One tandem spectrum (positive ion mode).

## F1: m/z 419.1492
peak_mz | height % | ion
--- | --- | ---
91.0543 | 44 | C7H7+
92.0577 | 1 | 
105.0700 | 76 | C8H9+
106.0733 | 2 | 
133.0649 | 2 | 
147.0443 | 1 | 
167.0341 | 15 | C8H7O4+
191.0343 | 4 | 
213.0913 | 40 | C14H13O2+
214.0952 | 2 | 
226.0628 | 7 | 
241.0861 | 100 | C15H13O3+
242.0895 | 7 | 
269.0807 | 40 | C16H13O4+
270.0841 | 3 | 
287.0912 | 93 | C16H15O5+
288.0945 | 7 | 
295.0971 | 2 | 
419.1472 | 2 | C25H23O6+ precursor
-> Best ion formula, uncertain: C25H23O6+. Confidence 0.55. Eluted at 4.1 min.

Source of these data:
Source given for the study: environmental samples
Acquired on: Q Exactive
Study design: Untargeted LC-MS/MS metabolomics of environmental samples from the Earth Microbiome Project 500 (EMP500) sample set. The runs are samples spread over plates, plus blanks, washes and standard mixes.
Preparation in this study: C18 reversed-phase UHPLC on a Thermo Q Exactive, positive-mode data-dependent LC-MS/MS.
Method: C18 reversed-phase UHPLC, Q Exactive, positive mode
Title: EMP 500 Metabolomics
